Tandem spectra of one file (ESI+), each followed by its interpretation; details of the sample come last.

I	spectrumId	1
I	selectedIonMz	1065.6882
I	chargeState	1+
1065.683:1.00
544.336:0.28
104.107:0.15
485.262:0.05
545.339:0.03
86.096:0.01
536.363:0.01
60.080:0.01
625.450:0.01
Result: The ion is C52H104N2NaO14P2+.

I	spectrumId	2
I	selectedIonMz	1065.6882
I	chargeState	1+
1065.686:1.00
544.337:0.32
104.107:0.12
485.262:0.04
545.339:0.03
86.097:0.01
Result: The ion is C52H104N2NaO14P2+.

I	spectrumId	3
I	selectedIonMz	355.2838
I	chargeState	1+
81.070:1.00 <C6H9+>
109.101:0.85 <C8H13+>
95.086:0.81 <C7H11+>
245.225:0.76 <C18H29+>
133.102:0.45 <C10H13+>
123.116:0.43 <C9H15+>
263.235:0.42 <C18H31O+>
337.273:0.32 <C21H37O3+>
163.147:0.31 <C12H19+>
67.054:0.31 <C5H7+>
Result: Likely formula C21H38O4 ([M+H]+, ion C21H39O4+). (p = 0.96).

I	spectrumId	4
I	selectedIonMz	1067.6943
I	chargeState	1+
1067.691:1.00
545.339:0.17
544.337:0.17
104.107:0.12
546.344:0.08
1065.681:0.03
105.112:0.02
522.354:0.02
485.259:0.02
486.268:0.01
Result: The ion is C52H104N2NaO14P2+. What was isolated is the M+2 isotope of that ion.

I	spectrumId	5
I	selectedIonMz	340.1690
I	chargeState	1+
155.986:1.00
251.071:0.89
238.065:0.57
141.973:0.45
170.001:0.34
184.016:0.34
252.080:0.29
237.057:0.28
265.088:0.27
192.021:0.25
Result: Ranked ion formulas (unconfirmed): C16H26N3O3S+ (81% of fragment height). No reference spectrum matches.

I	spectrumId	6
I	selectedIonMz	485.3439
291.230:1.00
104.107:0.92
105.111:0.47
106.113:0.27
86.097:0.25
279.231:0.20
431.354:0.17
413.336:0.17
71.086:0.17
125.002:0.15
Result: Small ions: 104.107 C5H14NO+, 86.097 C5H12N+, 71.086 C5H11+. Commonly read as 104.107 (choline), 86.097 (leucine or isoleucine immonium), though other structures fit. No formula scored well. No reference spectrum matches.

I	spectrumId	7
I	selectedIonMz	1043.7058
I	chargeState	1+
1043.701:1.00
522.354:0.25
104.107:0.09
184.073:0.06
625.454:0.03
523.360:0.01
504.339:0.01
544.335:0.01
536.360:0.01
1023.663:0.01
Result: The ion is C52H105N2O14P2+.

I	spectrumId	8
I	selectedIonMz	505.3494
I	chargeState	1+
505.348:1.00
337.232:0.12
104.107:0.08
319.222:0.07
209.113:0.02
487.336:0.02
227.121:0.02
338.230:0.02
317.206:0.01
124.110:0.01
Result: Neutral losses: H2O to 487.336. Small ions: 104.107 C5H14NO+. Commonly read as 104.107 (choline), though other structures fit. No formula scored well. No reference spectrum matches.

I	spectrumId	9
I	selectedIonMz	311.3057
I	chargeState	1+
311.305:1.00 <C19H39N2O+ precursor>
229.227:0.50 <C13H29N2O+>
100.112:0.40 <C6H14N+>
186.221:0.37 <C12H28N+>
57.070:0.12 <C4H9+>
71.085:0.10 <C5H11+>
83.085:0.08 <C6H11+>
85.102:0.04 <C6H13+>
43.055:0.03 <C3H7+>
237.992:0.03
Result: [M+H]+ of C19H38N2O; probably 1-cyclohexyl-3-dodecylurea, CCCCCCCCCCCCNC(=O)NC1CCCCC1 or a near isomer. (p = 0.81).
Chance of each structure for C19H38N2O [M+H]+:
  1-cyclohexyl-3-dodecylurea, CCCCCCCCCCCCNC(=O)NC1CCCCC1: 0.81
  none of these: 0.19

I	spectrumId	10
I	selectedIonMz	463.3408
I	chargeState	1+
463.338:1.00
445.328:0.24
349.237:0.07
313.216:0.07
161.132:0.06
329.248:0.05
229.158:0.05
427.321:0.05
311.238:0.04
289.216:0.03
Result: Neutral losses: H2O to 445.328. Small ions: 161.132 C12H17+. No formula scored well. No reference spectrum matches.

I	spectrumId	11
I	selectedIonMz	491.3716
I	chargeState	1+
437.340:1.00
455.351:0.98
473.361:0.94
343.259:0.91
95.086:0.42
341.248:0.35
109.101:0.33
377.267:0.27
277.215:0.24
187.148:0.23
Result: Neutral losses: H2O to 473.361, 2 H2O to 455.351, 3 H2O to 437.340. Small ions: 109.101 C8H13+, 95.086 C7H11+. No formula scored well. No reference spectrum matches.

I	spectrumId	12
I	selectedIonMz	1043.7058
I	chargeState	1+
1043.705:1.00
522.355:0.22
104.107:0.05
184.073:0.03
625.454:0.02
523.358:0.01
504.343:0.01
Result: The ion is C52H105N2O14P2+.

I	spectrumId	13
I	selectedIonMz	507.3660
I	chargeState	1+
507.364:1.00 <C28H52NaO6+ precursor>
227.125:0.11 <C10H20NaO4+>
319.221:0.02
448.276:0.02
104.107:0.01
303.224:0.01
86.098:0.01
225.109:0.01 <C10H18NaO4+>
311.218:0.01 <C16H32NaO4+>
Result: Tentative composition C28H52NaO6+. (p = 0.53).

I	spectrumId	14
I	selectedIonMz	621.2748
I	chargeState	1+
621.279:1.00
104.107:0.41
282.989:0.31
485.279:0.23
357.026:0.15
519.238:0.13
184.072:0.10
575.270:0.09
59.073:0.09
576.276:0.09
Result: Neutral losses: CH2O2 to 575.270. Small ions: 104.107 C5H14NO+. Commonly read as 104.107 (choline), though other structures fit. No formula scored well. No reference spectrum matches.

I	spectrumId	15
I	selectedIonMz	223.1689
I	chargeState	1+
93.070:1.00 <C7H9+>
67.055:0.33 <C5H7+>
81.070:0.31 <C6H9+>
107.085:0.31 <C8H11+>
163.146:0.28
131.087:0.19
91.055:0.16
79.053:0.15
207.032:0.13
95.087:0.13
Result: Tentative composition C14H23O2+. The call may need more than this one scan. (p = 0.62).

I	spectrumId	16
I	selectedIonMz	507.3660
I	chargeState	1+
507.364:1.00 <C28H52NaO6+ precursor>
319.224:0.61 <C18H32NaO3+>
211.130:0.12 <C10H20NaO3+>
489.353:0.07 <C28H50NaO5+>
337.233:0.05 <C18H34NaO4+>
320.226:0.05
104.107:0.04
301.286:0.03
301.212:0.02
125.058:0.02
Result: Likely formula C28H52O6 ([M+Na]+, ion C28H52NaO6+). (p = 0.75).

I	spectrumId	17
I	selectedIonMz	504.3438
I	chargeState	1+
504.343:1.00 <C26H51NO6P+ precursor>
86.096:0.13 <C5H12N+>
284.190:0.08
363.288:0.05 <C23H39O3+>
445.270:0.05 <C23H42O6P+>
184.073:0.04 <C5H15NO4P+>
283.188:0.04
280.159:0.03
279.155:0.03
104.107:0.03 <C5H14NO+>
Result: Tentative composition C26H51NO6P+. A better scan would help confirm this. (p = 0.74).

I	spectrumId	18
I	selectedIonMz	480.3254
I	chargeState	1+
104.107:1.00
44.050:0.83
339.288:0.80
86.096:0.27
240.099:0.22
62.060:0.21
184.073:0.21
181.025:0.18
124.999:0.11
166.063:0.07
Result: Small ions: 104.107 C5H14NO+, 86.096 C5H12N+, 62.060 C2H8NO+, 44.050 C2H6N+. Commonly read as 104.107 (choline), though other structures fit. No formula scored well. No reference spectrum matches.

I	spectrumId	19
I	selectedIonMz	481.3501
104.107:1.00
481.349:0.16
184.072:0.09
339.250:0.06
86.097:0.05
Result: Tentative composition C26H50NaO6+. The call may need more than this one scan. Some main peaks are unassigned, so the spectrum may be mixed.

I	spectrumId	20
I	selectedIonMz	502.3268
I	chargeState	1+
443.253:1.00 <C21H41NaO6P+>
104.107:0.87 <C5H14NO+>
502.325:0.50 <C24H50NNaO6P+ precursor>
86.097:0.16 <C5H12N+>
459.247:0.09
444.256:0.07
146.981:0.02
105.110:0.02
Result: Likely formula C24H50NO6P ([M+Na]+, ion C24H50NNaO6P+). (p = 1.00).

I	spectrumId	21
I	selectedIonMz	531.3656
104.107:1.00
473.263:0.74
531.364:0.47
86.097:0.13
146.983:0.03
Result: Small ions: 104.107 C5H14NO+, 86.097 C5H12N+. Commonly read as 104.107 (choline), though other structures fit. No formula scored well. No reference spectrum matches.

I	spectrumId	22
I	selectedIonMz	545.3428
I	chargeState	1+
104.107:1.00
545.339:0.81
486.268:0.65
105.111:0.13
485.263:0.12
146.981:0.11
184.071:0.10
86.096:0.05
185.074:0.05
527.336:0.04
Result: Tentatively the lipid LPC 18:1 (C26H52NO7P, [M+Na]+). What was isolated is the M+1 isotope of that ion. (p = 0.65).

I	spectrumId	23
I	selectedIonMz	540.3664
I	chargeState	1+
104.107:1.00 <C5H14NO+>
540.365:0.94 <C26H55NO8P+ precursor>
184.072:0.45 <C5H15NO4P+>
86.096:0.10 <C5H12N+>
511.788:0.08
522.354:0.07 <C26H53NO7P+>
60.081:0.05 <C3H10N+>
504.343:0.04
258.110:0.03
Result: Likely formula C26H54NO8P ([M+H]+, ion C26H55NO8P+). Likely class: Glycerophospholipids. (p = 0.92).

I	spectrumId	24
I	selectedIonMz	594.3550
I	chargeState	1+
594.353:1.00 <C30H54NNaO7P+ precursor>
535.276:0.88 <C27H45NaO7P+>
146.982:0.34 <C2H5NaO4P+>
86.096:0.21 <C5H12N+>
184.072:0.20
411.287:0.08
536.283:0.08
389.305:0.06 <C25H41O3+>
81.070:0.02
104.106:0.02
Result: Tentatively the lipid LPC 22:4 (C30H54NO7P, [M+Na]+). (p = 0.52).

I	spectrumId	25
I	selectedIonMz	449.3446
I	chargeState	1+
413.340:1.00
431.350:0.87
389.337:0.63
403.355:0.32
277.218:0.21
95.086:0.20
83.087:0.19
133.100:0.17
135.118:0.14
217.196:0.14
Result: No formula scored well. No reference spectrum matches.

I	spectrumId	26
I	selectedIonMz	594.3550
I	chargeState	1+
104.107:1.00 <C5H14NO+>
594.352:0.78 <C30H54NNaO7P+ precursor>
535.279:0.67 <C27H45NaO7P+>
86.097:0.09 <C5H12N+>
146.981:0.05 <C2H5NaO4P+>
536.282:0.04
Result: Tentatively the lipid LPC 22:4 (C30H54NO7P, [M+Na]+). (p = 0.62).

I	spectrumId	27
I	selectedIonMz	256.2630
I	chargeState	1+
256.262:1.00 <C16H34NO+ precursor>
88.076:0.26 <C4H10NO+>
57.070:0.22 <C4H9+>
43.055:0.14 <C3H7+>
102.092:0.10 <C5H12NO+>
74.060:0.08 <C3H8NO+>
71.086:0.06 <C5H11+>
83.087:0.04
116.106:0.04 <C6H14NO+>
71.049:0.02 <C4H7O+>
Result: [M+H]+ of C16H33NO; probably Palmitamide, CCCCCCCCCCCCCCCC(N)=O or a near isomer. (p = 0.84).
Chance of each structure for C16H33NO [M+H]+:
  Palmitamide, CCCCCCCCCCCCCCCC(N)=O: 0.84
  none of these: 0.16

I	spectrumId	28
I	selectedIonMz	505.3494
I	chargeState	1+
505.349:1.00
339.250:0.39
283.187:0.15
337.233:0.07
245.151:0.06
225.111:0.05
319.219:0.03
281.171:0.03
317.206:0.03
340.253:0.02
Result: No formula scored well. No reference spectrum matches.

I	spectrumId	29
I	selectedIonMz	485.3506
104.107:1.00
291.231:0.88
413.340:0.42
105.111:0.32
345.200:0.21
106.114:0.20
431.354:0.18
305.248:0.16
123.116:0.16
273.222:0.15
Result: Small ions: 123.116 C9H15+, 104.107 C5H14NO+. Commonly read as 104.107 (choline), though other structures fit. No formula scored well. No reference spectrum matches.

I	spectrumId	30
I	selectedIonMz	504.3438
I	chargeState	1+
445.268:1.00 <C21H43NaO6P+>
104.107:0.84 <C5H14NO+>
504.342:0.58 <C24H52NNaO6P+ precursor>
86.096:0.15 <C5H12N+>
446.271:0.08
146.981:0.02
Result: Tentatively the lipid LPC O-16:0 (C24H52NO6P, [M+Na]+). (p = 0.64).

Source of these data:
Organism or sample type: Homo sapiens
Acquired on: 6545 Q-TOF LC/MS
Data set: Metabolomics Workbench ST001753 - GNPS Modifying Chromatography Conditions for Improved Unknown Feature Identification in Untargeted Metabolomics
